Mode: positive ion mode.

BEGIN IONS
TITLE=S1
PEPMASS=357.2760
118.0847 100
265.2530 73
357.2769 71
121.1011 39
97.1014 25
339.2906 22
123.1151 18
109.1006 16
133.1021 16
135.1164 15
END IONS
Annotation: Ion formula probably C24H37O2+. A better scan would help confirm this. Eluted at 439 s.

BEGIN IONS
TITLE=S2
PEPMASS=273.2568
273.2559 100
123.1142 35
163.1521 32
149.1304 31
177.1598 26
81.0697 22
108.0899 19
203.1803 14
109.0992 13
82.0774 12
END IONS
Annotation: Composition C20H33+; not identified further. Eluted at 451 s.

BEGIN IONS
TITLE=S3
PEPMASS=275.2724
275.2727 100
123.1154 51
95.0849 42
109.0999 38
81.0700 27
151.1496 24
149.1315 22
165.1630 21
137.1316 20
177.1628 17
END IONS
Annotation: Composition C20H35+; not identified further. Eluted at 457 s.
Assigned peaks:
275.2727 precursor
177.1628 C13H21+ loss of C7H14
165.1630 C12H21+
149.1315 C11H17+
137.1316 C10H17+
109.0999 C8H13+
95.0849 C7H11+
81.0700 C6H9+

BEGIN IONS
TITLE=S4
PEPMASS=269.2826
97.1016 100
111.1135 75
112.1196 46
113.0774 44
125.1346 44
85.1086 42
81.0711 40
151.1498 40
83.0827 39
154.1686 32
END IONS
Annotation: A weak lead: FOH 18:1, C18H36O, [M+H]+. Much of the strong signal is not assigned to this ion. Eluted at 483 s.

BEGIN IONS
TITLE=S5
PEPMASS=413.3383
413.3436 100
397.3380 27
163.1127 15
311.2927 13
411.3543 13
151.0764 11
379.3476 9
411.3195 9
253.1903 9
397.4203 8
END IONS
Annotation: No formula scored well. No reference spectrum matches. Eluted at 484 s.

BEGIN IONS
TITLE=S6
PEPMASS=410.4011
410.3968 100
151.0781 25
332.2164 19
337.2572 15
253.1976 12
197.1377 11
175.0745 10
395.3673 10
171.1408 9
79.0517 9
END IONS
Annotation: No formula scored well. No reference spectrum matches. Eluted at 517 s.

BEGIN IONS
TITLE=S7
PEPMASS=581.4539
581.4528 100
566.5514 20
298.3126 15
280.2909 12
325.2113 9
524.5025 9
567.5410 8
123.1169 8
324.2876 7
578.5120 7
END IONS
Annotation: Fragments with one fitting formula: 123.1169 C9H15+. No formula scored well. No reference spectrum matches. Eluted at 590 s.

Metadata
Source: Homo sapiens
Instrument: maXis impact HD
Material: stool (fecal swab)
Method: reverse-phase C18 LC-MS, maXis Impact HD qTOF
Extract: 90% ethanol-water
Project: American Gut Phase 1 - Metabolomics
Tags: human, stool, fecal, metabolome
